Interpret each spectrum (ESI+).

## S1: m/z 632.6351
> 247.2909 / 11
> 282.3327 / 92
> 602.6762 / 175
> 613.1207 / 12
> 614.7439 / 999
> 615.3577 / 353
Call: The ion is C42H82NO2+. A better scan would help confirm this. Much of the strong signal is not assigned to this ion. Eluted at 25.4 min.

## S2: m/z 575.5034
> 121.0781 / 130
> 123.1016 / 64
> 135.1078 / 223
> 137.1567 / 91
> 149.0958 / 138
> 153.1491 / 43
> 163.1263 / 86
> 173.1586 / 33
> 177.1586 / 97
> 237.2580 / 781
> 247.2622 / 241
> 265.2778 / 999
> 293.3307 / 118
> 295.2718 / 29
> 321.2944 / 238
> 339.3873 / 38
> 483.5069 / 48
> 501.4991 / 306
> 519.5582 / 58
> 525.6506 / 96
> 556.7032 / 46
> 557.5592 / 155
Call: Tentative composition C37H67O4+. A better scan would help confirm this. Eluted at 25.6 min.

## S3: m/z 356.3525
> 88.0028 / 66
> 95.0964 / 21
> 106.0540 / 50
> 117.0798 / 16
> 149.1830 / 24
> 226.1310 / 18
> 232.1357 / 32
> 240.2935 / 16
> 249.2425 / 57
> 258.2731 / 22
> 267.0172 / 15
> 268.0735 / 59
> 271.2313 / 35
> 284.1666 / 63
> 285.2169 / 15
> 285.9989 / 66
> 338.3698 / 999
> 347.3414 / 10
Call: Tentative composition C22H46NO2+. Much of the strong signal is not assigned to this ion. Eluted at 26.0 min.

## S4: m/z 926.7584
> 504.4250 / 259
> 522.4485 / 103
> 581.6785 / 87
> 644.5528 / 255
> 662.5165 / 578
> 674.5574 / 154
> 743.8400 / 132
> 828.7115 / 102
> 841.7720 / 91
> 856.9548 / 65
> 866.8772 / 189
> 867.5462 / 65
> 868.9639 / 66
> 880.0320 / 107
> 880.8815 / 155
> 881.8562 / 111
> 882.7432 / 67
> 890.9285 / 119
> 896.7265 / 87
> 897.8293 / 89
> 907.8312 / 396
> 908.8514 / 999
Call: Tentative composition C54H105NO8P+. This ion alone may not settle the call. Eluted at 25.8 min.

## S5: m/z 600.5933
> 93.0700 / 412 C7H9+
> 95.0856 / 731 C7H11+
> 97.1012 / 518 C7H13+
> 109.1011 / 938 C8H13+
> 111.1171 / 540 C8H15+
> 121.1010 / 359 C9H13+
> 123.1169 / 594 C9H15+
> 135.1171 / 255 C10H15+
> 137.1327 / 423 C10H17+
> 149.1323 / 521 C11H17+
> 164.1515 / 242
> 177.1645 / 408 C13H21+
> 278.3444 / 249
> 357.0787 / 372
> 424.3623 / 258
> 433.3657 / 494
> 523.9851 / 264
> 527.8227 / 231
> 550.5460 / 815
> 553.8536 / 350
> 567.9510 / 241
> 582.5093 / 999
Call: Tentative composition C37H78NO4+. A better scan would help confirm this. Eluted at 25.4 min.

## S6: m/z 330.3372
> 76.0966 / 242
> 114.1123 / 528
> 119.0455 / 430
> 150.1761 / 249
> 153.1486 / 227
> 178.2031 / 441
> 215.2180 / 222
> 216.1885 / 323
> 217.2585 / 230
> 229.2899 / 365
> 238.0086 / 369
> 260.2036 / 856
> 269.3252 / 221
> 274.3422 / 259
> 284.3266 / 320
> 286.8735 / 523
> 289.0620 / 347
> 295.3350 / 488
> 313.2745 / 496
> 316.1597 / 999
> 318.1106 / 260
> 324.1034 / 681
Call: Tentative composition C20H44NO2+. Much of the strong signal is not assigned to this ion. Eluted at 25.8 min.

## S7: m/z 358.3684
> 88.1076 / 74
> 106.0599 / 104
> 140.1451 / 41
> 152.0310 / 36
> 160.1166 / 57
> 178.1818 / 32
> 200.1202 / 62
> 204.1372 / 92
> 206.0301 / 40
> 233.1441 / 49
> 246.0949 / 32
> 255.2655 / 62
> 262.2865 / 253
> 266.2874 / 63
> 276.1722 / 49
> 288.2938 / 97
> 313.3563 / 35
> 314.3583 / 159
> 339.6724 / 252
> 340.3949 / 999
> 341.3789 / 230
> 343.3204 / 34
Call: Tentative composition C22H48NO2+. Much of the strong signal is not assigned to this ion. Eluted at 25.9 min.

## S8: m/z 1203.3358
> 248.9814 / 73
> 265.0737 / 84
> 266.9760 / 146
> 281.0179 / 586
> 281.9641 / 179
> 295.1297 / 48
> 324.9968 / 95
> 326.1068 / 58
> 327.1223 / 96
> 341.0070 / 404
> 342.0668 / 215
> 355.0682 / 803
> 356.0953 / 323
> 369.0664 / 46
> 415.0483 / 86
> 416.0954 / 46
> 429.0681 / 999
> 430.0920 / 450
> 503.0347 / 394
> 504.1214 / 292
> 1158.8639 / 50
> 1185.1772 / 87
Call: Likely siloxane background ion. A better scan would help confirm this. Eluted at 26.0 min.

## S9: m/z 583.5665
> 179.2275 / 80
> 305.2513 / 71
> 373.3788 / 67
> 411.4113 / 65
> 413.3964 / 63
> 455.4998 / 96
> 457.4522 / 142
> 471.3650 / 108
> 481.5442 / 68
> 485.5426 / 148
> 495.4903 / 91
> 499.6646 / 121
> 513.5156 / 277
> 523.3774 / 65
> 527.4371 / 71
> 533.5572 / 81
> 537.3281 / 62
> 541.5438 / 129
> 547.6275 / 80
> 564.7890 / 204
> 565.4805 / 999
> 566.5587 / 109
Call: Tentative composition C37H75O4+. A better scan would help confirm this. Eluted at 25.4 min.

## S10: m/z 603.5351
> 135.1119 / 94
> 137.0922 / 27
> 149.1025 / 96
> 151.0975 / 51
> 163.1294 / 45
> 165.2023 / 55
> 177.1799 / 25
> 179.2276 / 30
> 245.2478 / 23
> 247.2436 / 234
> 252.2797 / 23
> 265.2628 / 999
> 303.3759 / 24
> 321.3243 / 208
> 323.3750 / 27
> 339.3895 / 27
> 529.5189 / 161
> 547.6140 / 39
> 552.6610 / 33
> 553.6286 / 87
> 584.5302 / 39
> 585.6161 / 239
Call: Tentative composition C39H71O4+. Much of the strong signal is not assigned to this ion. Eluted at 25.6 min.

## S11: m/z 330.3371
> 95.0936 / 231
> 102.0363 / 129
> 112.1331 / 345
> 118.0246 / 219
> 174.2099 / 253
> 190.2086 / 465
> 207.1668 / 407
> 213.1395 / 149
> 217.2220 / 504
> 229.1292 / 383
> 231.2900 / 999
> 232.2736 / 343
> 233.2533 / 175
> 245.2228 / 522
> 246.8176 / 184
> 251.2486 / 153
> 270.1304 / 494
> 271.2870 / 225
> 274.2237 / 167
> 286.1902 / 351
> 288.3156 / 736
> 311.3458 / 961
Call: Tentative composition C20H44NO2+. Much of the strong signal is not assigned to this ion. Eluted at 26.1 min.

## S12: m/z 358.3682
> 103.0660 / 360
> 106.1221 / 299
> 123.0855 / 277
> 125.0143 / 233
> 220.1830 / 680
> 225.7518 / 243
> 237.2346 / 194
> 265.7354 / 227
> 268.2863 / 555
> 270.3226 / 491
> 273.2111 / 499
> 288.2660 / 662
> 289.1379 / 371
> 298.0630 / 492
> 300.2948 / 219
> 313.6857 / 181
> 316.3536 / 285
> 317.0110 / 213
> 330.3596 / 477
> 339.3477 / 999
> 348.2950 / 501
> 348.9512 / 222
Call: Tentative composition C22H48NO2+. Eluted at 25.7 min.

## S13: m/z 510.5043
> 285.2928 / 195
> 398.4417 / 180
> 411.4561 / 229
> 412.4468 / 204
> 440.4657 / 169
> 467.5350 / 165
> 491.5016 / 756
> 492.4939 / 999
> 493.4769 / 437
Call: Mass differences fit NH3 to 493.4769, H2O to 492.4939. Eluted at 26.1 min.

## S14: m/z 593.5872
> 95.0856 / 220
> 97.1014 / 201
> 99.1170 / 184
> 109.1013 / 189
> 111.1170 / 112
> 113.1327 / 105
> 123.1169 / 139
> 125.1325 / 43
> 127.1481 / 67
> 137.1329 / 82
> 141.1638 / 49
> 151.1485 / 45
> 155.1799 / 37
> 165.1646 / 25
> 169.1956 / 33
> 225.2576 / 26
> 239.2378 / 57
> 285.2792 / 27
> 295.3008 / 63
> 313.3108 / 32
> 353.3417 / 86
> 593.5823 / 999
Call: Ranked ion formulas (unconfirmed): C39H77O3+ (100% of fragment height). The first would be C39H76O3 as [M+H]+. If C39H77O3+: main product ions: 353.3417 C23H45O2+, 313.3108 C20H41O2+, 295.3008 C20H39O+, 285.2792 C18H37O2+, 239.2378 C16H31O+, 225.2576 C16H33+, 169.1956 C12H25+, 165.1646 C12H21+, 155.1799 C11H23+, 151.1485 C11H19+, 141.1638 C10H21+, 137.1329 C10H17+, 127.1481 C9H19+, 125.1325 C9H17+, 123.1169 C9H15+, 113.1327 C8H17+, 111.1170 C8H15+, 109.1013 C8H13+, 99.1170 C7H15+, 97.1014 C7H13+, 95.0856 C7H11+. Eluted at 26.0 min.

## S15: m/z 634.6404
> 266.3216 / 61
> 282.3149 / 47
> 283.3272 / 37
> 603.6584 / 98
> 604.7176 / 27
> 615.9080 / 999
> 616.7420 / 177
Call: Likely inorganic or metal-containing ion. Eluted at 25.5 min.

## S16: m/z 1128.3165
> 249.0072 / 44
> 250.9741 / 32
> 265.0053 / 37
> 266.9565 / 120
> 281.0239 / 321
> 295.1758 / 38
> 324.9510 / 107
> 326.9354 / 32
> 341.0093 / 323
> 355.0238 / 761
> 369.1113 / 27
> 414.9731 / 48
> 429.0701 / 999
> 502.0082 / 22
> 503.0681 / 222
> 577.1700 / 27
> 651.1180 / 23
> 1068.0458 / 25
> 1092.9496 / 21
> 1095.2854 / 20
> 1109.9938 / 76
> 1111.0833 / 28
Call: Likely siloxane background ion. A better scan would help confirm this. Eluted at 25.6 min.

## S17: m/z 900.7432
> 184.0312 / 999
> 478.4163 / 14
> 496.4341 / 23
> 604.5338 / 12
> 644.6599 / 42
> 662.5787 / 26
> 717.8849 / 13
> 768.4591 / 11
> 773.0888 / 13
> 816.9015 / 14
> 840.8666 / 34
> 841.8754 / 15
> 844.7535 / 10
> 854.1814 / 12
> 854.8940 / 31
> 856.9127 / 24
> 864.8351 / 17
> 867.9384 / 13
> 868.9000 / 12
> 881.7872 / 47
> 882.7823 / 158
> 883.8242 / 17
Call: Tentative composition C52H103NO8P+. A better scan would help confirm this. Eluted at 25.8 min.

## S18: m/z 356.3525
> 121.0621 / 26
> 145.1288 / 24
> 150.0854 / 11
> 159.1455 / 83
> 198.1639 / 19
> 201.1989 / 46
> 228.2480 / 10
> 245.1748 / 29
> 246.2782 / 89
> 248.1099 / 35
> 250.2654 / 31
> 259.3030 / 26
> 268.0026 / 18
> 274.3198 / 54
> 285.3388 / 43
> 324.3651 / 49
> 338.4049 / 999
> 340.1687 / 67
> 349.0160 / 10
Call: Tentative composition C22H46NO2+. Much of the strong signal is not assigned to this ion. Eluted at 25.9 min.

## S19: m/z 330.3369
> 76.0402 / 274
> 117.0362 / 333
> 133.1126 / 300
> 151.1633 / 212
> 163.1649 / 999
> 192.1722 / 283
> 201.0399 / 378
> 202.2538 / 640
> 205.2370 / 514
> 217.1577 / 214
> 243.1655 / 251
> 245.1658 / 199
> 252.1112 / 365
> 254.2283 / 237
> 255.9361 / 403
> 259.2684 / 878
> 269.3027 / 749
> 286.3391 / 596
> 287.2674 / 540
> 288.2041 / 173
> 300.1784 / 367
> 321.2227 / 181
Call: Tentative composition C20H44NO2+. Much of the strong signal is not assigned to this ion. Eluted at 25.5 min.

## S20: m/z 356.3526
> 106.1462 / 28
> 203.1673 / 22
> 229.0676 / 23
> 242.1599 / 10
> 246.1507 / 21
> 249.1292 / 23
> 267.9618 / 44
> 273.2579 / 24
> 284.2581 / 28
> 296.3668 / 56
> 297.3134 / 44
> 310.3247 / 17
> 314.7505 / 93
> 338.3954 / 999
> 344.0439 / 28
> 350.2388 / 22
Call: The ion is C22H46NO2+. Much of the strong signal is not assigned to this ion. Eluted at 25.4 min.

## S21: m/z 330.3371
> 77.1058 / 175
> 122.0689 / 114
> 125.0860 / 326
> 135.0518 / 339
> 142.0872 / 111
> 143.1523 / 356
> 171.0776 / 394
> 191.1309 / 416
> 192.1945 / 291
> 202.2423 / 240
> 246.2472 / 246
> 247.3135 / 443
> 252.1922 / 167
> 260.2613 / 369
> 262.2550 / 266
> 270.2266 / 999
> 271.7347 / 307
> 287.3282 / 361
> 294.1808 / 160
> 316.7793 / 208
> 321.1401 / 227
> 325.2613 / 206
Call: Tentative composition C20H44NO2+. Much of the strong signal is not assigned to this ion. Eluted at 26.0 min.

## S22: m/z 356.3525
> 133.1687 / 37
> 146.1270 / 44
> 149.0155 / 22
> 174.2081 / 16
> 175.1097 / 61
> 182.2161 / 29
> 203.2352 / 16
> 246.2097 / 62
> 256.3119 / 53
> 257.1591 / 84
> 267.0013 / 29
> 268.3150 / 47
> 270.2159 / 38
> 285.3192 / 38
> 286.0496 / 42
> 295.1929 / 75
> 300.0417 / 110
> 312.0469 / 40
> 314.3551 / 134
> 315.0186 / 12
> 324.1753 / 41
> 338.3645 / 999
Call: The ion is C22H46NO2+. Much of the strong signal is not assigned to this ion. Eluted at 25.7 min.

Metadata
Sample origin: Homo sapiens
Mass spectrometer: LTQ Orbitrap Velos
Sample: strain: HEK293T; time: 48 h; treatment: viral protein NSP5 C145A mutant plasmid; material: cells
Study: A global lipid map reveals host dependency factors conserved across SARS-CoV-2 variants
